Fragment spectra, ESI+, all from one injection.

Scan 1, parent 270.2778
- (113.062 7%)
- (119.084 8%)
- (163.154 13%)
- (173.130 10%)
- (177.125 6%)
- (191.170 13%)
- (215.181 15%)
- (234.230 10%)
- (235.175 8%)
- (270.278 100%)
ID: Best ion formula, uncertain: C17H36NO+. This scan alone may not settle the call. It comes off at 9.7 min.

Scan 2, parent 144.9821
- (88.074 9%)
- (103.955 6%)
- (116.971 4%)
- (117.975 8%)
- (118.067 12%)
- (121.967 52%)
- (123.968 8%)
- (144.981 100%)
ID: Reads as inorganic or metal-containing ion. Estimated probability 0.80. It comes off at 9.8 min.

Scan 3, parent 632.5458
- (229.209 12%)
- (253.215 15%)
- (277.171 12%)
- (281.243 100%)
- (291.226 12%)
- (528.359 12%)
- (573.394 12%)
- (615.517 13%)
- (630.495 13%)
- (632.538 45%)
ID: Mass differences fit NH3 to 615.517. It comes off at 9.8 min.

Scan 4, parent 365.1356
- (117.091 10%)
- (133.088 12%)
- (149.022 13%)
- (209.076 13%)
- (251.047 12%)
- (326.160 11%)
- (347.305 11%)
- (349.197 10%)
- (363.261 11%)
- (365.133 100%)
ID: Best ion formula, uncertain: C20H22NaO5+. This ion alone may not settle the call. It comes off at 9.8 min.

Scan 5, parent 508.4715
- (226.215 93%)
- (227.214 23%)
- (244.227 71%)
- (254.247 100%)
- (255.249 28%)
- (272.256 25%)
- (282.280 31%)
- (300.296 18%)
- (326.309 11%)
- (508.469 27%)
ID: Probably Cer 32:2;O2, C32H61NO3, as [M+H]+. Estimated probability 0.88. It comes off at 9.8 min.
Peak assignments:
226.215 C14H28NO+
244.227 C14H30NO2+
254.247 C16H32NO+
272.256 C16H34NO2+
282.280 C18H36NO+
508.469 C32H62NO3+ precursor

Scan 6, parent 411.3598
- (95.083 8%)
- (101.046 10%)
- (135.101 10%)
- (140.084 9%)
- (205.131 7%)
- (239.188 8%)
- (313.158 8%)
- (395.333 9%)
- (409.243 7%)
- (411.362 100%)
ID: Best ion formula, uncertain: C29H47O+. This scan alone may not settle the call. It comes off at 9.8 min.

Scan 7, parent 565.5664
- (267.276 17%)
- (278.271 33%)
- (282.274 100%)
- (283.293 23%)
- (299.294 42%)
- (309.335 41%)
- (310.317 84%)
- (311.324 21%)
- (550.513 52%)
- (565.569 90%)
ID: Best ion formula, uncertain: C36H73N2O2+. This scan alone may not settle the call. Some main peaks are unassigned, so the spectrum may be mixed. It comes off at 9.8 min.

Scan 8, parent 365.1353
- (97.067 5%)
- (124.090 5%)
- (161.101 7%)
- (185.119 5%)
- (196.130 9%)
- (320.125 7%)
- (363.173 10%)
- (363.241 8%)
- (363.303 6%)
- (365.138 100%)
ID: Best ion formula, uncertain: C20H22NaO5+. This ion alone may not settle the call. It comes off at 9.8 min.

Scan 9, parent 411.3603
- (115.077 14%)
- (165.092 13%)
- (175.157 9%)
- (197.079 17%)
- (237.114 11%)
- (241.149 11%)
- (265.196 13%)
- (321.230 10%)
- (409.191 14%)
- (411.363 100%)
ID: Best ion formula, uncertain: C29H47O+. This scan alone may not settle the call. It comes off at 9.8 min.

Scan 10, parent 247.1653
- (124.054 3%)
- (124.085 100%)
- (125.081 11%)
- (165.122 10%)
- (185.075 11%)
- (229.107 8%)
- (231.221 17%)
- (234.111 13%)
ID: The ion is C12H19N6+. This scan alone may not settle the call. Some main peaks are unassigned, so the spectrum may be mixed. It comes off at 9.9 min.

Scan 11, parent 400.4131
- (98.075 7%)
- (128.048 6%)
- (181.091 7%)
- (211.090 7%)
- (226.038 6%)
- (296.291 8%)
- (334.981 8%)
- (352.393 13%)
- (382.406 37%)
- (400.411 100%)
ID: Best ion formula, uncertain: C25H54NO2+. It comes off at 9.9 min.

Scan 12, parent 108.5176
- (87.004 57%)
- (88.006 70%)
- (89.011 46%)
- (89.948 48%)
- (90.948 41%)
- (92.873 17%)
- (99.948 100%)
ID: Reads as inorganic or metal-containing ion. This scan alone may not settle the call. Estimated probability 0.76. It comes off at 9.9 min.

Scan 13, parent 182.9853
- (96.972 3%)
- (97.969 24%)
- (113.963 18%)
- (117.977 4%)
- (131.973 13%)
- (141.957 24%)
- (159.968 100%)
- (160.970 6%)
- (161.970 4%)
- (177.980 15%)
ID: Reads as inorganic or metal-containing ion. Estimated probability 0.80. It comes off at 10.0 min.

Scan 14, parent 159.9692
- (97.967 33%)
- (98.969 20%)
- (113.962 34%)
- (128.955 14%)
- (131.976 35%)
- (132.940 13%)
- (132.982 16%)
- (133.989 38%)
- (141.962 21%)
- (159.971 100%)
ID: Best ion formula, uncertain: C4H2NO4S+. This scan alone may not settle the call. It comes off at 10.0 min.

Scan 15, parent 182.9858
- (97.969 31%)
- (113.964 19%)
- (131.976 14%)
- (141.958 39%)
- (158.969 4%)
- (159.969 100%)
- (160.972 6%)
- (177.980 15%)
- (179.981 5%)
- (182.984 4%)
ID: Reads as inorganic or metal-containing ion. Estimated probability 0.80. It comes off at 10.0 min.

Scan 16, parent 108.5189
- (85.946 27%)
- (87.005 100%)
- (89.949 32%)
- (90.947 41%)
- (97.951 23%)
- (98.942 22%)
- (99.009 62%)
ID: Reads as inorganic or metal-containing ion. This scan alone may not settle the call. Estimated probability 0.75. It comes off at 10.0 min.

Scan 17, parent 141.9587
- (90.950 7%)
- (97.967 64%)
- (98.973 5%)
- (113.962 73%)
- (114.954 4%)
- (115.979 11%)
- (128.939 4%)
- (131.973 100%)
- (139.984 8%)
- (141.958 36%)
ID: Reads as inorganic or metal-containing ion. Estimated probability 0.80. It comes off at 10.0 min.

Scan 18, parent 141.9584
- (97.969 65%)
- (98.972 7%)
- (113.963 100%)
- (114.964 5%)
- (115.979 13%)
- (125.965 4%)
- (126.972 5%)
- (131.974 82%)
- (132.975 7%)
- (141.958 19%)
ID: Reads as inorganic or metal-containing ion. Estimated probability 0.80. It comes off at 10.0 min.

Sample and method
Organism: Homo sapiens
Instrument: maXis
Preparation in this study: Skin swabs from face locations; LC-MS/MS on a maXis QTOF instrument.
Sample metadata: material: facial skin swab; time: day 1, 8 hours after first use; treatment: Colgate facial cleanser
Dataset: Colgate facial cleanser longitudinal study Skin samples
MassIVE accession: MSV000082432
